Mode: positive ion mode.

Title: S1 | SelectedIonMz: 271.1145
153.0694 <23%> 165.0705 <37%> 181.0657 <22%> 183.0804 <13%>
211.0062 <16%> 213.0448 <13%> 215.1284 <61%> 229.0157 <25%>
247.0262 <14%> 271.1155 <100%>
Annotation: Fragments with one fitting formula: 165.0705 C13H9+. No formula scored well. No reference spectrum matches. Observed at 3.6 min.

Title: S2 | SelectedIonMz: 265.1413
105.0712 <9%> 131.0841 <10%> 133.0656 <8%> [C9H9O+] 145.1017 <12%> [C11H13+]
161.0971 <12%> [C11H13O+] 189.0928 <12%> 207.0989 <52%> [C10H16NaO3+ loss of C3H6O] 249.1110 <14%> [C12H18NaO4+ loss of CH4]
249.1460 <10%> 265.1420 <100%> [C13H22NaO4+ (precursor)]
Annotation: Tentative composition C13H22NaO4+. Observed at 3.6 min.

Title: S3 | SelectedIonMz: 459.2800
89.0600 <100%> [C4H9O2+ (*CCOCCO)] 133.0860 <88%> [C6H13O3+ (*CCOCCOCCO)] 177.1124 <26%> [C8H17O4+ (*CCOCCOCCOCCO)] 227.1252 <29%>
253.1041 <36%> 253.1417 <47%> 255.1185 <23%> 257.1352 <28%>
261.1209 <9%> 457.2410 <17%>
Annotation: Likely decaethylene glycol, OCCOCCOCCOCCOCCOCCOCCOCCOCCOCCO (C20H42O11, [M+H]+). Class: Organooxygen compounds. Observed at 3.7 min.
Structure candidates for C20H42O11 [M+H]+, most likely first: decaethylene glycol, OCCOCCOCCOCCOCCOCCOCCOCCOCCOCCO: 83%; other: 17%

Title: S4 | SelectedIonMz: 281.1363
91.0547 <16%> [C7H7+] 119.0855 <12%> [C9H11+] 121.0651 <11%> [C8H9O+] 123.0426 <10%> [C5H8NaO2+]
135.0798 <10%> [C9H11O+] 139.0365 <22%> [C5H8NaO3+] 165.0881 <25%> [C8H14NaO2+] 265.1420 <41%>
279.1209 <14%> 281.1357 <100%> [C13H22NaO5+ (precursor)]
Annotation: Tentative composition C13H22NaO5+. The call may need more than this one scan. Observed at 3.8 min.

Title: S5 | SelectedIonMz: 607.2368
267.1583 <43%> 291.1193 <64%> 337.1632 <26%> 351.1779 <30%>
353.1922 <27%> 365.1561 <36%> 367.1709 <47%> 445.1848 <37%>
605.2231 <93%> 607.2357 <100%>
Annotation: Ion C28H40NaO13+, likely [M+Na]+ of C28H40O13; structure open. Observed at 3.8 min.

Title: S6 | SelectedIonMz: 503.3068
89.0600 <79%> [C4H9O2+ (*CCOCCO)] 133.0858 <100%> [C6H13O3+ (*CCOCCOCCO)] 134.0899 <9%> 163.0737 <8%>
177.1118 <21%> [C8H17O4+ (*CCOCCOCCOCCO)] 181.0500 <17%> [C9H9O4+] 265.1041 <14%> 265.1397 <17%>
267.1572 <17%> 501.2685 <13%>
Annotation: Likely undecaethylene glycol, OCCOCCOCCOCCOCCOCCOCCOCCOCCOCCOCCO (C22H46O12, [M+H]+). Class: Organooxygen compounds. Observed at 3.8 min.
Structure candidates for C22H46O12 [M+H]+, most likely first: undecaethylene glycol, OCCOCCOCCOCCOCCOCCOCCOCCOCCOCCOCCO: 88%; other: 12%

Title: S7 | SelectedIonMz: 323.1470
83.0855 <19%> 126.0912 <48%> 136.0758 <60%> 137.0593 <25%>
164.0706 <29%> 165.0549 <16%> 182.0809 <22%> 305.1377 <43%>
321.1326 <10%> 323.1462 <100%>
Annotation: Tentative composition C15H24NaO6+. The call may need more than this one scan. Observed at 3.8 min.

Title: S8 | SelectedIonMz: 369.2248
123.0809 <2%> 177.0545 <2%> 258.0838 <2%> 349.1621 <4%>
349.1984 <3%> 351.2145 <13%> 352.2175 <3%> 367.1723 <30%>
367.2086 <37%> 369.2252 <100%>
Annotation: Ion C18H34NaO6+, likely [M+Na]+ of C18H34O6; structure open. Observed at 3.8 min.

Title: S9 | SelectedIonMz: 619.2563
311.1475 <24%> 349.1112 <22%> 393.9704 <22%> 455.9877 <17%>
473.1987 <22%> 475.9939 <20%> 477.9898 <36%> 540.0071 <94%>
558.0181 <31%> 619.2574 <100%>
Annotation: Tentative composition C26H44NaO15+. Much of the strong signal is not assigned to this ion. Observed at 3.8 min.

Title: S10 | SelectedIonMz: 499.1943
167.0705 <6%> [C9H11O3+] 181.0491 <18%> [C9H9O4+] 241.1048 <7%> [C10H18NaO5+] 249.1133 <8%> [C14H17O4+]
267.1565 <7%> [C13H24NaO4+] 269.1362 <10%> [C12H22NaO5+] 283.1528 <14%> [C13H24NaO5+] 497.2358 <22%>
497.2670 <21%> 499.1945 <100%> [C25H32NaO9+ (precursor)]
Annotation: Tentative composition C25H32NaO9+. Observed at 3.9 min.

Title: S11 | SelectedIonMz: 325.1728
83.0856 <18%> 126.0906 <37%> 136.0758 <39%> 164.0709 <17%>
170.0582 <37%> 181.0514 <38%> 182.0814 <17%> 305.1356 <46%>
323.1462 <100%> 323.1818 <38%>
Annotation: Fragments with one fitting formula: 83.0856 C6H11+. No formula scored well. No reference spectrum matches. Observed at 3.9 min.

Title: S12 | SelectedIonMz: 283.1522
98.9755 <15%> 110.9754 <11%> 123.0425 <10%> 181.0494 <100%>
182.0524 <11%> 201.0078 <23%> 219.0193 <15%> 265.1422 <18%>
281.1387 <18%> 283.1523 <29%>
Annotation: Precursor loses H2O to 265.1422. No formula scored well. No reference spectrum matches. Observed at 3.9 min.

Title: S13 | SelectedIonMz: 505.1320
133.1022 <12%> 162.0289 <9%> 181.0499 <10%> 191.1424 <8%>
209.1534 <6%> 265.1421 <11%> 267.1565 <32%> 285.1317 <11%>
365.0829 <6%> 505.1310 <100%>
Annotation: Ion C22H26NaO12+, likely [M+Na]+ of C22H26O12; structure open. Observed at 3.9 min.

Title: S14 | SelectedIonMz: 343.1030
95.0488 <6%> [C6H7O+] 137.0599 <8%> [C8H9O2+] 140.0474 <12%> [C7H8O3+•] 155.0695 <6%> [C8H11O3+]
181.0498 <100%> [C9H9O4+] 182.0529 <15%> 225.1090 <7%> 267.1613 <5%>
317.0300 <15%> 341.1924 <23%>
Annotation: Ion formula C15H19O9+; adduct and structure open. A better scan would help confirm this. Observed at 3.9 min.
Structure candidates for C15H20O10 [M+H-H2O]+, most likely first: COc1cc(C(=O)OCC2OC(O)C(O)C(O)C2O)cc(OC)c1O: 27%; Benzoic acid + 1O, 2MeO, O-Hex, COc1cc(C(=O)OC2OC(CO)C(O)C(O)C2O)cc(OC)c1O: 6%; other: 67%

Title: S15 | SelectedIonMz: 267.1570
131.0847 <1%> 159.0821 <1%> 249.1464 <16%> [C13H22NaO3+ loss of H2O] 250.1502 <1%>
265.1400 <2%> 267.1567 <100%> [C13H24NaO4+ (precursor)]
Annotation: Tentative composition C13H24NaO4+. A better scan would help confirm this. Observed at 4.0 min.
Structure candidates for C13H24O4 [M+Na]+, most likely first: COC(=O)C1CCC(C)(C(C)(C)O)OC1(C)C: 10%; other: 90%

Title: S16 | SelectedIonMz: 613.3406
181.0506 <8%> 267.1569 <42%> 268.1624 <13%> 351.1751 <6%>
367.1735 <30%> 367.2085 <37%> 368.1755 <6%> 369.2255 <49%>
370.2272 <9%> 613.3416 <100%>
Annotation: Tentative composition C26H54NaO14+. Another ion of the same compound would help confirm this. Observed at 4.0 min.

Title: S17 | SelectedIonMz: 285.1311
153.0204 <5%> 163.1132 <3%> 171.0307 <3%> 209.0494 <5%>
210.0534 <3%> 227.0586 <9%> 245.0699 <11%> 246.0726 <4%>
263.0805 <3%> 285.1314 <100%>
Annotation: Ion formula C12H22NaO6+; adduct and structure open. Another ion of the same compound would help confirm this. Observed at 4.0 min.

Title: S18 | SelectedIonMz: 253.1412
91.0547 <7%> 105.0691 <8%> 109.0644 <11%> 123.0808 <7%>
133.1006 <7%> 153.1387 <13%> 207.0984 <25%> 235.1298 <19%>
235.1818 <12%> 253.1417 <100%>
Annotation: Tentative composition C12H22NaO4+. Observed at 4.1 min.

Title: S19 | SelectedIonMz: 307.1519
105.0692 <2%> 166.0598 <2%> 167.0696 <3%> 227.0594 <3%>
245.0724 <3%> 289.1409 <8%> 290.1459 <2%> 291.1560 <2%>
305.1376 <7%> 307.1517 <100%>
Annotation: Ion formula C15H24NaO5+; adduct and structure open. Observed at 4.1 min.

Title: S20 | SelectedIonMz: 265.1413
125.0600 <24%> [C7H9O2+] 145.0660 <15%> [C10H9O+] 145.1015 <12%> [C11H13+] 149.0955 <28%> [C10H13O+]
190.0631 <15%> 191.1063 <15%> [C12H15O2+ loss of CH7NaO2] 209.1176 <35%> [C12H17O3+ loss of CH5NaO] 227.0600 <12%>
249.1453 <17%> 265.1409 <100%> [C13H22NaO4+ (precursor)]
Annotation: Ion C13H22NaO4+, likely [M+Na]+ of C13H22O4; structure open. Observed at 4.1 min.

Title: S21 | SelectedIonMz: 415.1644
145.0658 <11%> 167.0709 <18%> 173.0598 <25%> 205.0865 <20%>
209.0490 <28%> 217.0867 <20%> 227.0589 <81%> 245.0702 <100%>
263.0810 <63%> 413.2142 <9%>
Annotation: Reads as metal adduct ion. Observed at 4.2 min.

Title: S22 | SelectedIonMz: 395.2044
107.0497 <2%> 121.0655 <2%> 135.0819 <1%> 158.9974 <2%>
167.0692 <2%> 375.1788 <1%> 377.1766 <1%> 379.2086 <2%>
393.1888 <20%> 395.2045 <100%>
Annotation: Tentative composition C19H32NaO7+. Observed at 4.2 min.

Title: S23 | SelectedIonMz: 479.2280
107.0492 <100%> [C7H7O+] 108.0527 <10%> 133.0647 <25%> [C9H9O+] 145.0640 <7%>
147.0806 <15%> [C10H11O+] 149.0598 <6%> [C9H9O2+] 161.0956 <6%> [C11H13O+] 173.0597 <5%> [C11H9O2+]
187.1119 <31%> [C13H15O+] 281.1537 <15%> [C19H21O2+]
Annotation: Tentatively OCC1OC(OC(CCc2ccc(O)cc2)CC(O)CCc2ccc(O)cc2)C(O)C(O)C1O or a related isomer (C25H34O9, [M+H]+). Observed at 4.2 min.
Structure candidates for C25H34O9 [M+H]+, most likely first: OCC1OC(OC(CCc2ccc(O)cc2)CC(O)CCc2ccc(O)cc2)C(O)C(O)C1O: 59%; OCC1OC(OC(CCCCc2ccc(O)c(O)c2)CCc2ccc(O)cc2)C(O)C(O)C1O: 5%; other: 36%

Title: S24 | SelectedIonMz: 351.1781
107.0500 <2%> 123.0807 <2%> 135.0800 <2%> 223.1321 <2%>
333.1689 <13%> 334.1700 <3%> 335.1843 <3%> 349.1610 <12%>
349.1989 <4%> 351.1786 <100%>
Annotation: Tentative composition C17H28NaO6+. Observed at 4.2 min.

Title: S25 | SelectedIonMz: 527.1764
140.0469 <3%> 153.0549 <10%> [C8H9O3+] 154.0613 <3%> 155.0700 <4%> [C8H11O3+]
181.0498 <100%> [C9H9O4+] 182.0532 <10%> 185.0811 <20%> [C9H13O4+] 199.0603 <4%> [C9H11O5+]
325.0922 <6%> [C15H17O8+]
Annotation: Tentatively COc1cc(C(=O)OCC2OC(Oc3cc(OC)c(OC)c(OC)c3)C(O)C(O)C2O)cc(OC)c1O or a related isomer (C24H30O13, [M+H]+). Class: Tannins. Observed at 4.3 min.
Structure candidates for C24H30O13 [M+H]+, most likely first: COc1cc(C(=O)OCC2OC(Oc3cc(OC)c(OC)c(OC)c3)C(O)C(O)C2O)cc(OC)c1O: 12%; COc1cc(OC)c(OC2OC(COC(=O)c3cc(OC)c(O)c(OC)c3)C(O)C(O)C2O)c(OC)c1 (in silico): 4%; other: 84%

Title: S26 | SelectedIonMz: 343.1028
107.0497 <14%> [C7H7O+] 135.0818 <15%> 137.0590 <12%> [C8H9O2+] 140.0462 <17%> [C7H8O3+•]
153.0555 <18%> [C8H9O3+] 163.0751 <15%> [C10H11O2+] 181.0491 <100%> [C9H9O4+] 249.1951 <10%>
341.1904 <15%> 341.2435 <12%>
Annotation: Ion C15H19O9+, likely [M+H]+ of C15H18O9; structure open. Observed at 4.3 min.

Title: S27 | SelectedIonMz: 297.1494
195.0803 <35%> [C14H11O+] 199.0759 <45%> [C13H11O2+ loss of C6H10O] 209.0963 <25%> [C15H13O+ loss of C4H8O2] 211.0753 <83%> [C14H11O2+ loss of C5H10O]
219.0816 <52%> [C16H11O+ loss of C3H10O2] 223.0754 <78%> [C15H11O2+ loss of C4H10O] 225.0922 <21%> [C15H13O2+ loss of C4H8O] 233.0967 <19%> [C17H13O+ loss of C2H8O2]
237.0917 <100%> [C16H13O2+ loss of C3H8O] 279.1390 <43%> [C19H19O2+ loss of H2O]
Annotation: Ion C19H21O3+, likely [M+H]+ of C19H20O3; structure open. Observed at 4.4 min.

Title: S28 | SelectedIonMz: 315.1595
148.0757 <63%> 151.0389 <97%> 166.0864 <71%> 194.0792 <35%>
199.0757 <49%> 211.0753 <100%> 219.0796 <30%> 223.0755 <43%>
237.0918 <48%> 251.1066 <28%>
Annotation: Ion formula C19H23O4+; adduct and structure open. Another ion of the same compound would help confirm this. Observed at 4.4 min.

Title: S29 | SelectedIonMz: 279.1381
98.9757 <39%> 165.0697 <27%> [C13H9+] 169.0871 <33%> 199.0748 <27%> [C13H11O2+ loss of C6H8]
211.0747 <42%> 219.0834 <36%> 223.0753 <100%> [C15H11O2+ loss of C4H8] 237.0905 <66%> [C16H13O2+ loss of C3H6]
238.0983 <26%> [C16H14O2+•] 251.1073 <26%> [C17H15O2+ loss of C2H4]
Annotation: Ion C19H19O2+, likely [M+H]+ of C19H18O2; structure open. Observed at 4.4 min.

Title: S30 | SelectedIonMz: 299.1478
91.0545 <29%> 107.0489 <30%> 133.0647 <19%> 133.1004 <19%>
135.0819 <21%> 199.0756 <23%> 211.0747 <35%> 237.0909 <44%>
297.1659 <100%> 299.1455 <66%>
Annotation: Fragments with one fitting formula: 133.0647 C9H9O+, 107.0489 C7H7O+, 91.0545 C7H7+. Possible markers: 91.0545 (benzyl or tropylium). No formula scored well. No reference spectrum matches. Observed at 4.4 min.

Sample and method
Source: Homo sapiens
Mass spectrometer: maXis
Preparation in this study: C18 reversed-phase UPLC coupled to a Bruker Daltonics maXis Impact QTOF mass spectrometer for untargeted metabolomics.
Study design: Untargeted metabolomics of human fecal and plasma samples, a subset of two larger datasets, matched between the two sample types.
Sample: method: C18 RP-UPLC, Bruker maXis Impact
Study: ONR Fecal match - ONR Plasma match
Tags: human feces, human plasma
